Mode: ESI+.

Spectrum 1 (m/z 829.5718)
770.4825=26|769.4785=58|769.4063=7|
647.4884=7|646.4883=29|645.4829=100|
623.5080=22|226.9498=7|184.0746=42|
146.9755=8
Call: Likely the lipid PC 36:5;O2 (C44H78NO10P, [M+NH4]+). tR 7.1 min.

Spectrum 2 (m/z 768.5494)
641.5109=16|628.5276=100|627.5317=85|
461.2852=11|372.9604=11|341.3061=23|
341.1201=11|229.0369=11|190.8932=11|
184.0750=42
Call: Tentative composition C43H79NO8P+. tR 6.8 min.
Assigned peaks: 341.3061 = C21H41O3+ | 627.5317 = C41H71O4+

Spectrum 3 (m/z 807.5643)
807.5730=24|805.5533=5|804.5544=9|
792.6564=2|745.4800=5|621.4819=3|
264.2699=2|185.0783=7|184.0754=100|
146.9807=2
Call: Tentative composition C45H80N2O8P+. This scan alone may not settle the call. tR 6.7 min.

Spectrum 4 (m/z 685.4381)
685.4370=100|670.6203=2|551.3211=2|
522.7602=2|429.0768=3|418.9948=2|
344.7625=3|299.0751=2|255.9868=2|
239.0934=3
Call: Reads as siloxane background ion. This scan alone may not settle the call. tR 7.1 min.

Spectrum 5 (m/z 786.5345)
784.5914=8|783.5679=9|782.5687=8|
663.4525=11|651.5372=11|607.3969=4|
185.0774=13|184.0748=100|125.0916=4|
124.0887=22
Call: Tentative composition C42H77NO10P+. This scan alone may not settle the call. tR 6.3 min.
Assigned peaks: 607.3969 = C31H60O9P+

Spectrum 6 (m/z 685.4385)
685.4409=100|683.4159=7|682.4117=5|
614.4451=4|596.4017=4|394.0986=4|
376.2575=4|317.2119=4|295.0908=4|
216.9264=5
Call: Reads as siloxane background ion. This scan alone may not settle the call. tR 7.0 min.

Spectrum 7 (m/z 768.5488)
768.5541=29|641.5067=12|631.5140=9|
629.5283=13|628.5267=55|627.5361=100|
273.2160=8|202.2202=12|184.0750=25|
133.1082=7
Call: Tentative composition C43H79NO8P+. tR 6.9 min.
Assigned peaks: 627.5361 = C41H71O4+ | 768.5541 = C43H79NO8P+ (precursor)

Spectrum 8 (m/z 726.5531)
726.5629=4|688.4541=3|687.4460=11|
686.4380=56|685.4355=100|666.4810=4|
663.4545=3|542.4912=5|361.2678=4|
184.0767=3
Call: Tentative composition C41H77NO7P+. This scan alone may not settle the call. Some main peaks are unassigned, so the spectrum may be mixed. tR 6.4 min.

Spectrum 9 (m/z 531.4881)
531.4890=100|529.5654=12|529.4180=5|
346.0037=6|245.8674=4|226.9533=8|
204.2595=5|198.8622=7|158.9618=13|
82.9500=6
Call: The ion is C32H64N2NaO2+. Another ion of the same compound would help confirm this. tR 7.1 min.

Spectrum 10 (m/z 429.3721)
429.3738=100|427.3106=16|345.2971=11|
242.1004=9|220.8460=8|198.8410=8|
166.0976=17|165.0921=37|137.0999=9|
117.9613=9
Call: Tentative composition C29H49O2+. tR 6.5 min.

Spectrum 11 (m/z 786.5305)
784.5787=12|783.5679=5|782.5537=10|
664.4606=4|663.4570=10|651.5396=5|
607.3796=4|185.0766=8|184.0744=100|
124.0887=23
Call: Tentative composition C42H77NO10P+. This scan alone may not settle the call. tR 6.3 min.
Assigned peaks: 663.4570 = C35H68O9P+

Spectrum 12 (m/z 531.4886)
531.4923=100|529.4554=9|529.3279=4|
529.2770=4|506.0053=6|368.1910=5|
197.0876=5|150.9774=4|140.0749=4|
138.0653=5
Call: The ion is C32H64N2NaO2+. Another ion of the same compound would help confirm this. tR 7.1 min.

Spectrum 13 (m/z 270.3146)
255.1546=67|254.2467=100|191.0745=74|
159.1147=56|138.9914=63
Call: Tentative composition C18H40N+. tR 6.5 min.

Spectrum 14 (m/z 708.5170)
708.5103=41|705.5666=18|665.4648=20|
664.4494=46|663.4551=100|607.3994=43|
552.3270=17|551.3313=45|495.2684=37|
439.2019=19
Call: Precursor loses C2H7N to 663.4551. Formula candidates: C37H75NO9P+ 0.22. tR 7.2 min.

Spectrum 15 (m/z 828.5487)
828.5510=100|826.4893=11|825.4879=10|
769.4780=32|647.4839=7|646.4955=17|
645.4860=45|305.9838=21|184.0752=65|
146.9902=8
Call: The ion is C46H80NNaO8P+. This scan alone may not settle the call. tR 6.5 min.
Assigned peaks: 769.4780 = C43H71NaO8P+ (C3H9N lost) | 828.5510 = C46H80NNaO8P+ (precursor)

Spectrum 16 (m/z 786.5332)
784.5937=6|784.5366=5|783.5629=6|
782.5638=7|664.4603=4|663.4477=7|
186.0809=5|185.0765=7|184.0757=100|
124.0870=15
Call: Tentative composition C42H77NO10P+. This scan alone may not settle the call. tR 6.3 min.
Assigned peaks: 184.0757 = C12H10NO+

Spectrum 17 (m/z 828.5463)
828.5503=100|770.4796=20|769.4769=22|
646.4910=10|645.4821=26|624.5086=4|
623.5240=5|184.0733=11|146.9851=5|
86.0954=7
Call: The ion is C46H80NNaO8P+. tR 7.3 min.
Assigned peaks: 86.0954 = C5H12N+ | 146.9851 = C4H4O4P+ | 769.4769 = C43H71NaO8P+ (C3H9N lost) | 770.4796 = C42H70NNaO8P+ (C4H10 lost) | 828.5503 = C46H80NNaO8P+ (precursor)

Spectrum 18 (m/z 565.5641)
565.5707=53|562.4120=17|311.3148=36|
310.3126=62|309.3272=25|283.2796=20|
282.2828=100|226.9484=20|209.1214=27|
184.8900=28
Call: The ion is C36H73N2O2+. This scan alone may not settle the call. Some main peaks are unassigned, so the spectrum may be mixed. tR 7.3 min.

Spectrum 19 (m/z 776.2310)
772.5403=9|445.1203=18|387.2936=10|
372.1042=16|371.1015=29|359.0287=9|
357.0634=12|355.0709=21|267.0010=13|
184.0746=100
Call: Reads as siloxane background ion. This scan alone may not settle the call. tR 6.4 min.

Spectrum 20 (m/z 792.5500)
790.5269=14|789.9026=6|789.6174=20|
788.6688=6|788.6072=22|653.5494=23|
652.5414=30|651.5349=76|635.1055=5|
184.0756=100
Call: Tentative composition C45H79NO8P+. tR 6.2 min.
Assigned peaks: 184.0756 = C12H10NO+ | 651.5349 = C43H71O4+ | 652.5414 = C39H75NO4P+

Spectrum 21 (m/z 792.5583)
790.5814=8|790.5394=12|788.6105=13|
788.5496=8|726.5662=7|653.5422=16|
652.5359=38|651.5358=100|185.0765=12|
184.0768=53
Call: Tentative composition C45H79NO8P+. tR 6.3 min.
Assigned peaks: 184.0768 = C12H10NO+ | 651.5358 = C43H71O4+

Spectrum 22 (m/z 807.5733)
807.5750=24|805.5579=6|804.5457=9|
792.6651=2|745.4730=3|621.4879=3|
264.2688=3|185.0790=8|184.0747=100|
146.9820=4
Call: Likely the lipid PC 38:6 (C46H80NO8P, [M+H]+). What was isolated is the M+1 isotope of that ion. tR 6.7 min.

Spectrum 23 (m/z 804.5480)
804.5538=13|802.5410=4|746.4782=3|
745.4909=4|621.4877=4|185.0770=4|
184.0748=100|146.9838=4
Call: Likely the lipid PC 38:7 (C46H78NO8P, [M+H]+). This scan alone may not settle the call. tR 6.7 min.

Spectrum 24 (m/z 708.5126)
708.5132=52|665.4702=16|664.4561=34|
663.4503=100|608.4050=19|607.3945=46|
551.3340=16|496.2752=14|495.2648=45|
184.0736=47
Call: Precursor loses C2H7N to 663.4503. Formula candidates: C37H75NO9P+ 0.09. tR 6.2 min.

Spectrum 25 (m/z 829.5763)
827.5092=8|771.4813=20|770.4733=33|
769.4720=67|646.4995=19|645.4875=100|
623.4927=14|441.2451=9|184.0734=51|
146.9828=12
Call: A weak lead: PC 36:5;O2, C44H78NO10P, [M+NH4]+. This scan alone may not settle the call. tR 7.3 min.
Assigned peaks: 146.9828 = C4H4O4P+ | 184.0734 = C5H15NO4P+

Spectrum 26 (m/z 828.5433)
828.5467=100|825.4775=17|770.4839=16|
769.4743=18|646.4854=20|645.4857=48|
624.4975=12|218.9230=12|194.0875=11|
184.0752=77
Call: Tentative composition C46H80NNaO8P+. This scan alone may not settle the call. tR 6.5 min.
Assigned peaks: 769.4743 = C43H71NaO8P+ (C3H9N lost) | 828.5467 = C46H80NNaO8P+ (precursor)

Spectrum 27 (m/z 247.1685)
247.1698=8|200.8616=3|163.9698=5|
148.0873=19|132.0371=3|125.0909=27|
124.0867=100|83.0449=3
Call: Tentative composition C12H19N6+. tR 7.3 min.
Assigned peaks: 124.0867 = C6H10N3+ | 148.0873 = C8H10N3+ (C4H9N3 lost)

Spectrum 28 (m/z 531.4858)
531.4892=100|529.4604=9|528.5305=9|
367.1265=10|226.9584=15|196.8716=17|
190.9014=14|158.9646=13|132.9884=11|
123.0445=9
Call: The ion is C32H64N2NaO2+. Another ion of the same compound would help confirm this. tR 7.0 min.

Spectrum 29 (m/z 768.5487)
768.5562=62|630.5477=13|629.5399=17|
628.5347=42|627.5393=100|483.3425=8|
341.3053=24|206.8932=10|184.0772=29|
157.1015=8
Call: Likely the lipid PE 38:4 (C43H78NO8P, [M+H]+). tR 6.9 min.
Assigned peaks: 157.1015 = C12H13+ | 184.0772 = C12H10NO+ | 341.3053 = C21H41O3+ | 483.3425 = C24H52O7P+ | 627.5393 = C41H71O4+ | 630.5477 = C40H72NO4+ | 768.5562 = C43H79NO8P+ (precursor)

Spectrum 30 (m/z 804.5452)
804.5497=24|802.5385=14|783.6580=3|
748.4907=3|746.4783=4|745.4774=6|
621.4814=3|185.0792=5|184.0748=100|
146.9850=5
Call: Tentative composition C46H79NO8P+. This scan alone may not settle the call. tR 6.5 min.
Assigned peaks: 146.9850 = C4H4O4P+ | 745.4774 = C43H70O8P+ (C3H9N lost) | 804.5497 = C46H79NO8P+ (precursor)

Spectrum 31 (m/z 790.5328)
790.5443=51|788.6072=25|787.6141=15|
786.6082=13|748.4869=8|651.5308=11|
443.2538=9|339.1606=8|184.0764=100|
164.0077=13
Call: Tentative composition C43H78NNaO8P+. Likely class: Glycerophospholipids. Another ion of the same compound would help confirm this. tR 6.8 min.
Assigned peaks: 164.0077 = C2H8NNaO4P+ | 184.0764 = C12H10NO+ | 748.4869 = C40H72NNaO8P+ (C3H6 lost) | 790.5443 = C43H78NNaO8P+ (precursor)

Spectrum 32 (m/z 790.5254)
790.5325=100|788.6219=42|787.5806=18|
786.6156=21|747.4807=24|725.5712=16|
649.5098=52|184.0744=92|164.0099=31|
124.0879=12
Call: Tentative composition C41H77NO11P+. tR 6.9 min.
Assigned peaks: 164.0099 = C4H7NO4P+ | 649.5098 = C39H69O7+ | 747.4807 = C39H72O11P+ (C2H5N lost)

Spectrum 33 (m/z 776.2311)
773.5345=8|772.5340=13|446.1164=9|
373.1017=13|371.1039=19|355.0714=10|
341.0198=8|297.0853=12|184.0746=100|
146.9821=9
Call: Reads as siloxane background ion. This scan alone may not settle the call. tR 6.4 min.

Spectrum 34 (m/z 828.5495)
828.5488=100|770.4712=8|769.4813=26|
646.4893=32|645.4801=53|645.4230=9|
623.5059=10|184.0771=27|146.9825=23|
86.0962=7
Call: The ion is C46H80NNaO8P+. Likely class: Glycerophospholipids. tR 7.3 min.
Assigned peaks: 86.0962 = C5H12N+ | 184.0771 = C12H10NO+ | 769.4813 = C43H71NaO8P+ (C3H9N lost) | 770.4712 = C42H70NNaO8P+ (C4H10 lost) | 828.5488 = C46H80NNaO8P+ (precursor)

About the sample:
Organism: Homo sapiens
MS platform: maXis
Preparation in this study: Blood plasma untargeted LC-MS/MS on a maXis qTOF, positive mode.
Time: 240 min after dosing
Method: LC-MS/MS positive mode maXis
Material: blood plasma
Treatment: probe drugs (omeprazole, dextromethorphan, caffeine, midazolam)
Clinical group: before antibiotics
Dataset: INN - Drug Metabolism Blood
Tags: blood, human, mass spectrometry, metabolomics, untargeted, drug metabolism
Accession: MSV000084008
